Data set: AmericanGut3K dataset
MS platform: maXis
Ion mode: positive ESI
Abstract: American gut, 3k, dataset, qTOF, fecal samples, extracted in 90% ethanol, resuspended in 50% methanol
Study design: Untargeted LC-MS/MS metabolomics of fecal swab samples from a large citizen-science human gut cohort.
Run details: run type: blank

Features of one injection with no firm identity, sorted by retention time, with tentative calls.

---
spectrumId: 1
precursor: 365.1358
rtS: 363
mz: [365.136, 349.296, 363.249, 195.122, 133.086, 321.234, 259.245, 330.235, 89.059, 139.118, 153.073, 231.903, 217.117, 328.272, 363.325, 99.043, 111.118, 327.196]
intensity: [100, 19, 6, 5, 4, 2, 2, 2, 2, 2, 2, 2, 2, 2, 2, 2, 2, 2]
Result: Ion formula C20H22NaO5+; adduct and structure open. This ion alone may not settle the call.

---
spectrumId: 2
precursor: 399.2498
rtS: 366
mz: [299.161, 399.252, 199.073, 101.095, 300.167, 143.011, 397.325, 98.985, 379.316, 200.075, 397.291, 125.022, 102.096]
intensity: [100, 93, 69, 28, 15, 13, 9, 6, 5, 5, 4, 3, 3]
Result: Likely Tri(butoxyethyl)phosphate, CCCCOCCOP(=O)(OCCOCCCC)OCCOCCCC (C18H39O7P, [M+H]+).
Peak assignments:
  399.252 precursor
  299.161 C12H28O6P+ (*OP(=O)(OCCOCCCC)OCCOCCCC)
  199.073 C6H16O5P+
  101.095 C6H13O+ (*CCOCCCC)
Chance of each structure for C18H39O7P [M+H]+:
  Tri(butoxyethyl)phosphate, CCCCOCCOP(=O)(OCCOCCCC)OCCOCCCC 89%
  tris[2-(2-methylpropoxy)ethyl] phosphate, CC(C)COCCOP(=O)(OCCOCC(C)C)OCCOCC(C)C 3%
  something else 8%

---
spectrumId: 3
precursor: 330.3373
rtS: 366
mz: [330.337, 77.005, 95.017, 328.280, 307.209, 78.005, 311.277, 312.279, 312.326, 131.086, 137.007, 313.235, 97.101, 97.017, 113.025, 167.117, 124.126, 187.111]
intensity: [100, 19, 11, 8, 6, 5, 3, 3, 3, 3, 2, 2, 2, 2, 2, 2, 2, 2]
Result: Tentative composition C20H44NO2+.

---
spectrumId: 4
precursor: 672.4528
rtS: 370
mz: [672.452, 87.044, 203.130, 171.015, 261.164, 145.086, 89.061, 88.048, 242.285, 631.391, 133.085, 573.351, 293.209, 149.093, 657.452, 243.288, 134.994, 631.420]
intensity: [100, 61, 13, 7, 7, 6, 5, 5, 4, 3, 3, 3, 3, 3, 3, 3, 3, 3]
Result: Tentative composition C32H66NO13+.
Peak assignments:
  672.452 precursor
  261.164 C20H21+
  242.285 C16H36N+
  203.130 C13H17NO+•
  171.015 C6H5NO5+•
  145.086 C7H13O3+
  133.085 C6H13O3+
  87.044 C4H7O2+
Chance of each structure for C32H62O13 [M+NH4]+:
  CCCCCCCCCCCCCCCCOCC(COC1OC(CO)C(OC2OC(CO)C(O)C(O)C2O)C(O)C1O)OC 15%
  CCCCCCCCCC(=O)OCCOCCOCCOCCOCCOCCOCCOCCOCCOCCOC(C)=O 5%
  CCCCCCCCCC(=O)OCCOCCOCCOCCOCCOCCOCCOCCOCCOCCC(=O)OC 4%
  something else 76%

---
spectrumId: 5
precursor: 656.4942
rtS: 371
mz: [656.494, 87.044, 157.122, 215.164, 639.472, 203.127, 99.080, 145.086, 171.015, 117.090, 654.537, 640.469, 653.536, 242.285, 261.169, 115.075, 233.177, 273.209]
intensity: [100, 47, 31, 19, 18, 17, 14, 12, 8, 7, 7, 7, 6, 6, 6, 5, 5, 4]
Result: Tentative composition C33H70NO11+. This ion alone may not settle the call.
Peak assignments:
  656.494 precursor
  261.169 C13H25O5+
  242.285 C16H36N+
  233.177 C15H23NO+•
  215.164 C12H23O3+
  203.127 C10H19O4+
  157.122 C9H17O2+
  145.086 C7H13O3+
  117.090 C6H13O2+
  115.075 C6H11O2+
  99.080 C6H11O+
  87.044 C4H7O2+

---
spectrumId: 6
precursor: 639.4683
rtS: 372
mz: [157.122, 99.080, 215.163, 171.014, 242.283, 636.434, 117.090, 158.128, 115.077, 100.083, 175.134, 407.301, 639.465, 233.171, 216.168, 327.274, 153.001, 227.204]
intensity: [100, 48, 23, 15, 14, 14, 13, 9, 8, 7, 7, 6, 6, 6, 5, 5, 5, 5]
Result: C33H67O11+; most likely C33H66O11 as [M+H]+. No structure assigned.
Peak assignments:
  639.465 precursor
  407.301 C21H43O7+
  215.163 C12H23O3+
  171.014 C3H7O8+
  157.122 C9H17O2+
  117.090 C6H13O2+
  99.080 C6H11O+
Chance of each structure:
  PPG (11), CC(O)COC(C)COC(C)COC(C)COC(C)COC(C)COC(C)COC(C)COC(C)COC(C)COC(C)CO as [M+H-H2O]+ 8%
  CCC(C)(C)C(=O)OCC(C)OCC(C)OCC(C)OCC(C)OCC(C)OCC(C)OCC(C)OCC(C)OCC(C)O as [M+H]+ 4%
  something else 88%

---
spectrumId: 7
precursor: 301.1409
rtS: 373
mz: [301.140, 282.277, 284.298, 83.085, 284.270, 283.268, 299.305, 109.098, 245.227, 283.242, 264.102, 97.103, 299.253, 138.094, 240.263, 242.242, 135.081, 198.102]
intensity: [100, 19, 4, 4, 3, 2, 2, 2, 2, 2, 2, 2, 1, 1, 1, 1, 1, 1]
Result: Tentative composition C16H22NaO4+.

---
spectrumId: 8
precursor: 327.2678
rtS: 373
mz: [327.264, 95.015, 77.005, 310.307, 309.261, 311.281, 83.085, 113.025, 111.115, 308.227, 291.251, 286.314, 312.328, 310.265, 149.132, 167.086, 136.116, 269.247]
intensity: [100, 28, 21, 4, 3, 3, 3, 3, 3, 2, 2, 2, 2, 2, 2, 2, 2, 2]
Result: By mass alone: 149.132 C11H17+, 83.085 C6H11+.

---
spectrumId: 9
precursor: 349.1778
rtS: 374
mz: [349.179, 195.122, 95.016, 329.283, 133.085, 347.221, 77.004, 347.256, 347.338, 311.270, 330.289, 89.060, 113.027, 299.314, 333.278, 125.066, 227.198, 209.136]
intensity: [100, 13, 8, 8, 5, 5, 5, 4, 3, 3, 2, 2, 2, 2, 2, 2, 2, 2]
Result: By mass alone: 89.060 C4H9O2+.

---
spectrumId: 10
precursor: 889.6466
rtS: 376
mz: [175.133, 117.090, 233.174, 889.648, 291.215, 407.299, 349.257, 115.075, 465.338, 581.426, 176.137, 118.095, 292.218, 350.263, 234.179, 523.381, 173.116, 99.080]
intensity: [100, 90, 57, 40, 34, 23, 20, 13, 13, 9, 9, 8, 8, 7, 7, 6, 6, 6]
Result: [M+H]+ of C45H92O16; best candidate, uncertain: CC(O)COC(C)COC(C)COC(C)COC(C)COC(C)COC(C)COC(C)COC(C)COC(C)COC(C)COC(C)COC(C)COC(C)COC(C)CO.
Peak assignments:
  889.648 precursor
  581.426 C30H61O10+
  523.381 C27H55O9+
  407.299 C21H43O7+
  349.257 C18H37O6+
  291.215 C15H31O5+
  233.174 C12H25O4+
  175.133 C9H19O3+
  173.116 C9H17O3+
  117.090 C6H13O2+
  115.075 C6H11O2+
  99.080 C6H11O+
Chance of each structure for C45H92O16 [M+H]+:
  CC(O)COC(C)COC(C)COC(C)COC(C)COC(C)COC(C)COC(C)COC(C)COC(C)COC(C)COC(C)COC(C)COC(C)COC(C)CO 70%
  something else 30%

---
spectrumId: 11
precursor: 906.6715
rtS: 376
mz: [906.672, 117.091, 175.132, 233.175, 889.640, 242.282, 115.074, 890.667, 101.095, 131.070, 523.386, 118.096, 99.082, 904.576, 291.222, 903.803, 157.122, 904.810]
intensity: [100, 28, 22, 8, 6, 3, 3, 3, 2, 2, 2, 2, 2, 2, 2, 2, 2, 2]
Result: Likely CC(O)COC(C)COC(C)COC(C)COC(C)COC(C)COC(C)COC(C)COC(C)COC(C)COC(C)COC(C)COC(C)COC(C)COC(C)CO (C45H92O16, [M+NH4]+).
Peak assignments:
  906.672 precursor
  889.640 C45H93O16+ (NH3 lost)
  233.175 C12H25O4+
  175.132 C9H19O3+
  157.122 C9H17O2+
  131.070 C6H11O3+
  117.091 C6H13O2+
  115.074 C6H11O2+
  101.095 C6H13O+
Chance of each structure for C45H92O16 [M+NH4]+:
  CC(O)COC(C)COC(C)COC(C)COC(C)COC(C)COC(C)COC(C)COC(C)COC(C)COC(C)COC(C)COC(C)COC(C)COC(C)CO 73%
  something else 27%

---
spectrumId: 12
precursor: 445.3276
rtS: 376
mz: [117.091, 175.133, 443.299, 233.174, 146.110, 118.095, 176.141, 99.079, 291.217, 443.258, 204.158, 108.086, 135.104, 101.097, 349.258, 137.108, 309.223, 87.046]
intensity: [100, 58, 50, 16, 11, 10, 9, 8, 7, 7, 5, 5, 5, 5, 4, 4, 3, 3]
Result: C23H45N2O6+; most likely C23H44N2O6 as [M+H]+. No structure assigned. A better scan would help confirm this.
Peak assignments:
  349.258 C18H37O6+ (C5H8N2 lost)
  291.217 C15H31O5+ (C8H14N2O lost)
  233.174 C12H25O4+
  175.133 C9H19O3+
  117.091 C6H13O2+
  101.097 C6H13O+
Chance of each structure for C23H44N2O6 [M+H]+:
  CCCCCCCCCCCCCCCC(O)CC(=O)NCC(=O)NC(CO)C(=O)O (in silico) 11%
  something else 89%

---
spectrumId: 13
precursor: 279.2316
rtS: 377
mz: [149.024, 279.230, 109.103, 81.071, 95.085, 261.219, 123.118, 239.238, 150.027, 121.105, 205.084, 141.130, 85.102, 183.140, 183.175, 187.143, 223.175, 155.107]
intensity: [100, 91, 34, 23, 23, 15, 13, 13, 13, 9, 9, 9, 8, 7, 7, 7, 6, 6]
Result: Ion formula C18H31O2+; adduct and structure open. A better scan would help confirm this.

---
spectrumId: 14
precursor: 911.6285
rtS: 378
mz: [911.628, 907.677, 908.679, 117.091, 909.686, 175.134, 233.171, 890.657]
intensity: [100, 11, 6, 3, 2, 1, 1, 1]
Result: Ion formula C45H92NaO16+; adduct and structure open. This ion alone may not settle the call.

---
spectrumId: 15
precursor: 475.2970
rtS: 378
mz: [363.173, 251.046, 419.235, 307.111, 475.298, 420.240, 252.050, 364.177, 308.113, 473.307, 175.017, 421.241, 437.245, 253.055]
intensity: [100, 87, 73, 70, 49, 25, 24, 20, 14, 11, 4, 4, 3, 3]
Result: C28H44O4P+; most likely C28H43O4P as [M+H]+. No structure assigned.
Peak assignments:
  475.298 precursor
  419.235 C24H36O4P+ (C4H8 lost)
  363.173 C20H28O4P+ (C8H16 lost)
  307.111 C16H20O4P+ (C12H24 lost)
  251.046 C12H12O4P+
Chance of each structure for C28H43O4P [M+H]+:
  bis(2,4-ditert-butylphenyl) hydrogen phosphate, CC(C)(C)c1ccc(OP(=O)(O)Oc2ccc(C(C)(C)C)cc2C(C)(C)C)c(C(C)(C)C)c1 30%
  bis(2,6-ditert-butylphenyl) hydrogen phosphate, CC(C)(C)c1cccc(C(C)(C)C)c1OP(=O)(O)Oc1c(C(C)(C)C)cccc1C(C)(C)C 7%
  CC(C)(C)CC(C)(C)c1ccc(OP(=O)(O)Oc2ccc(C(C)(C)CC(C)(C)C)cc2)cc1 4%
  bis(3,5-ditert-butylphenyl) hydrogen phosphate, CC(C)(C)c1cc(OP(=O)(O)Oc2cc(C(C)(C)C)cc(C(C)(C)C)c2)cc(C(C)(C)C)c1 3%
  something else 56%

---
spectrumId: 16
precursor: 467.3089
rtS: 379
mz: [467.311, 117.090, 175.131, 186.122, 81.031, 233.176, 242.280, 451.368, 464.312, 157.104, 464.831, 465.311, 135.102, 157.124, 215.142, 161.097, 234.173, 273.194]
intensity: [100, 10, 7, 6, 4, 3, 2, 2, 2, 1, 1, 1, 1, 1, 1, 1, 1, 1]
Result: Tentative composition C23H44N2NaO6+. This ion alone may not settle the call.

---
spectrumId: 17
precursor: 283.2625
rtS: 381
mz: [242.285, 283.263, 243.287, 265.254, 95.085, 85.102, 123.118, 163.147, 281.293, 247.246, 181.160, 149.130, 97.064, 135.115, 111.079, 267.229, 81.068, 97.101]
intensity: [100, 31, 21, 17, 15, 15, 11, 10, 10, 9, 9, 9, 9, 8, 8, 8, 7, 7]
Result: Ion formula C18H35O2+; adduct and structure open. A better scan would help confirm this. Some main peaks are unassigned, so the spectrum may be mixed.

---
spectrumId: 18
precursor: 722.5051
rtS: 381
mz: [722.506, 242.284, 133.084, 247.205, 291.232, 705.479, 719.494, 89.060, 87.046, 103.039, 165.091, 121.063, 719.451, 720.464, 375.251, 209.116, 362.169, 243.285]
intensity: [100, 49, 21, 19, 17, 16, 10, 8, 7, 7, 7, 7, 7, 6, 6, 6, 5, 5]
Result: Tentative composition C37H72NO12+.
Peak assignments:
  722.506 precursor
  705.479 C37H69O12+ (NH3 lost)
  375.251 C23H35O4+
  291.232 C19H31O2+
  247.205 C17H27O+
  242.284 C16H36N+
  209.116 C12H17O3+
  165.091 C10H13O2+
  103.039 C4H7O3+
  89.060 C4H9O2+

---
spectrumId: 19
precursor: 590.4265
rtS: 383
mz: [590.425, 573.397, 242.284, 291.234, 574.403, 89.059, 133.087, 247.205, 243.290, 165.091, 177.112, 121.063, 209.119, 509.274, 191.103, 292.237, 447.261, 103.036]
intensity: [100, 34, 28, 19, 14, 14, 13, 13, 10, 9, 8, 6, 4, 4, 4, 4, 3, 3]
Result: Tentative composition C31H60NO9+.
Peak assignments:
  590.425 precursor
  573.397 C31H57O9+ (NH3 lost)
  247.205 C17H27O+
  242.284 C16H36N+
  209.119 C15H15N+•
  165.091 C10H13O2+

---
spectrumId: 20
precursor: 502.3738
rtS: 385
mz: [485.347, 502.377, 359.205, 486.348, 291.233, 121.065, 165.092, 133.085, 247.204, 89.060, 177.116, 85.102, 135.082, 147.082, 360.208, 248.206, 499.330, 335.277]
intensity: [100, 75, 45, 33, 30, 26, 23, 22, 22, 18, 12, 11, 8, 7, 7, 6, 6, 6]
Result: Mass differences fit NH3 to 485.347. By mass alone: 121.065 C8H9O+, 89.060 C4H9O2+, 85.102 C6H13+.

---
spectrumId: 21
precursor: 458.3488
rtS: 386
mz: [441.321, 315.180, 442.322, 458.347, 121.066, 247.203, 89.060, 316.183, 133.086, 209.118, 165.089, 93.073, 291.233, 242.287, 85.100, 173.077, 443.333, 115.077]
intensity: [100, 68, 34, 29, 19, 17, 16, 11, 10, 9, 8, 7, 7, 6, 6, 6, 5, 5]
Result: Tentative composition C25H48NO6+. A better scan would help confirm this.
Peak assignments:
  458.347 precursor
  441.321 C25H45O6+ (NH3 lost)
  315.180 C16H27O6+ (C9H21N lost)
  209.118 C12H17O3+

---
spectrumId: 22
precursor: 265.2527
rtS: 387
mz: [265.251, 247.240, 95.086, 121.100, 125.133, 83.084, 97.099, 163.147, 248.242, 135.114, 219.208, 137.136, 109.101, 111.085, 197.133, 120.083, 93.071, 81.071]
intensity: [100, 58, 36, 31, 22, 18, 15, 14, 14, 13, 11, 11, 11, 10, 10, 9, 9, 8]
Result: Ion formula C18H33O+; adduct and structure open. A better scan would help confirm this.

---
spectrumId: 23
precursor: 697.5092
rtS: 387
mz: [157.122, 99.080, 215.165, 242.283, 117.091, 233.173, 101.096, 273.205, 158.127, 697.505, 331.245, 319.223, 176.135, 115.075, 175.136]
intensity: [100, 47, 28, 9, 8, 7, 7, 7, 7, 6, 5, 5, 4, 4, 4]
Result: Tentative composition C36H73O12+.
Peak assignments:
  697.505 precursor
  273.205 C15H29O4+
  233.173 C12H25O4+
  215.165 C12H23O3+
  157.122 C9H17O2+
  117.091 C6H13O2+
  115.075 C6H11O2+
  101.096 C6H13O+
  99.080 C6H11O+
Chance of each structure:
  C=CCOCC(C)OCC(C)OCC(C)OCC(C)OCC(C)OCC(C)OCC(C)OCC(C)OCC(C)OCC(C)OCC(C)O as [M+H]+ (in silico) 13%
  PPG (12), CC(O)COC(C)COC(C)COC(C)COC(C)COC(C)COC(C)COC(C)COC(C)COC(C)COC(C)COC(C)CO as [M+H-H2O]+ 3%
  C=CCOC(C)COC(C)COC(C)COC(C)COC(C)COC(C)COC(C)COC(C)COC(C)COC(C)COC(C)CO as [M+H]+ (in silico) 3%
  something else 81%

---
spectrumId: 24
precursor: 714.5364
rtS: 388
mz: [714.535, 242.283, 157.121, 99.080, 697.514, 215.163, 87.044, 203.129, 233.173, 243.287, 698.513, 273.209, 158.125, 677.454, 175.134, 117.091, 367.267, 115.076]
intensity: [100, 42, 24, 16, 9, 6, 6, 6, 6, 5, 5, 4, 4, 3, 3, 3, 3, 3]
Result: By mass alone: 115.076 C6H11O2+, 87.044 C4H7O2+. Ranked ion formulas (unconfirmed): C36H76NO12+ 0.09.

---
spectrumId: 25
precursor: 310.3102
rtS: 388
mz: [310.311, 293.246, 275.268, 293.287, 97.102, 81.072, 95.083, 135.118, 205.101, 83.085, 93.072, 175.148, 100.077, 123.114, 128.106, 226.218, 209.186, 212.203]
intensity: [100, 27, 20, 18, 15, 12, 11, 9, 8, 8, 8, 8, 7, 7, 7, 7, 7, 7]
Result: Tentative composition C20H40NO+.
